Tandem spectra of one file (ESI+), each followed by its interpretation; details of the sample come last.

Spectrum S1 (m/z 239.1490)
(89.0599, 999) C4H9O2+ (piece *CCOCCO)
(126.0916, 34)
(133.0861, 440) C6H13O3+ (piece *CCOCCOCCO)
(151.0969, 30)
(177.1140, 40)
(221.0943, 62)
(221.1295, 74)
-> Likely pentaethylene glycol, OCCOCCOCCOCCOCCO (C10H22O6, [M+H]+). Confidence 0.77. Retention 1.8 min.
Candidates for C10H22O6 [M+H]+, with the chance of each: pentaethylene glycol, OCCOCCOCCOCCOCCO (77%); not listed (23%)

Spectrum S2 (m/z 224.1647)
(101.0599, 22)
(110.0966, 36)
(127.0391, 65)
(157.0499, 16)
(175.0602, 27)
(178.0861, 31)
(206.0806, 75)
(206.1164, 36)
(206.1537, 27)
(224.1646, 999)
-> Best ion formula, uncertain: C13H22NO2+. This ion alone may not settle the call. Retention 1.8 min.

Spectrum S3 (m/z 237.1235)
(120.0809, 38) C8H10N+
(138.0551, 43) C7H8NO2+ (loss of C5H9NO)
(138.1028, 35)
(177.1036, 30)
(191.1186, 61) C11H15N2O+ (loss of CH2O2)
(193.0969, 24) C10H13N2O2+ (loss of C2H4O)
(219.0768, 35)
(219.1120, 196)
(220.0961, 49) C12H14NO3+ (loss of NH3)
(237.1236, 999) C12H17N2O3+ (precursor)
-> Ion formula C12H17N2O3+; adduct and structure open. Confidence 0.99. Retention 1.8 min.

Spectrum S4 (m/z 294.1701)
(221.1168, 20) C13H17O3+ (loss of C3H7NO)
(234.1139, 10)
(234.1489, 29) C14H20NO2+ (loss of C2H4O2)
(248.1290, 12) C14H18NO3+ (loss of C2H6O)
(249.1235, 30)
(276.0866, 18)
(276.1207, 34)
(276.1609, 24)
(277.1185, 36)
(294.1707, 999) C16H24NO4+ (precursor)
-> Best ion formula, uncertain: C16H24NO4+. Confidence 0.66. Retention 1.8 min.

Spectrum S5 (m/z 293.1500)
(124.0758, 24) C7H10NO+
(230.0827, 23)
(231.1134, 23) C13H15N2O2+ (loss of C2H6O2)
(247.1108, 34)
(247.1448, 150) C14H19N2O2+ (loss of CH2O2)
(249.1244, 23) C13H17N2O3+ (loss of C2H4O)
(257.0931, 29)
(275.1032, 123)
(275.1390, 136) C15H19N2O3+ (loss of H2O)
(293.1515, 999) C15H21N2O4+ (precursor)
-> Best ion formula, uncertain: C15H21N2O4+. Confidence 0.75. Retention 1.7 min.

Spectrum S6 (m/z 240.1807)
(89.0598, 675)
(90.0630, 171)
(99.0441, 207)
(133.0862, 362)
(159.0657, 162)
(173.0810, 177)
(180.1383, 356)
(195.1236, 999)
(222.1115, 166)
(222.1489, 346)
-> Ion formula C10H26NO5+; adduct and structure open. A better scan would help confirm this. Retention 1.8 min.

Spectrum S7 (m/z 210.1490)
(87.0442, 26) C4H7O2+
(99.0443, 19) C5H7O2+
(101.0599, 23) C5H9O2+
(150.0553, 21)
(150.0914, 18) C9H12NO+ (loss of C3H8O)
(164.0709, 32)
(192.0642, 72)
(192.1008, 52)
(192.1376, 25) C12H18NO+ (loss of H2O)
(210.1490, 999) C12H20NO2+ (precursor)
-> Likely formula C12H19NO2 ([M+H]+, ion C12H20NO2+). Confidence 0.82. Retention 1.8 min.

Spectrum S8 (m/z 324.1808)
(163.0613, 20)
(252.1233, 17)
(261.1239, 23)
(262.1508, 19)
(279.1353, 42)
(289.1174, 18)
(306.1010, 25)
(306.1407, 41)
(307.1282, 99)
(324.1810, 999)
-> Best ion formula, uncertain: C17H26NO5+. A better scan would help confirm this. Retention 1.7 min.

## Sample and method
Source given for the study: Ocean Environmental Samples
Acquired on: Q Exactive
Method: Q Exactive
Study: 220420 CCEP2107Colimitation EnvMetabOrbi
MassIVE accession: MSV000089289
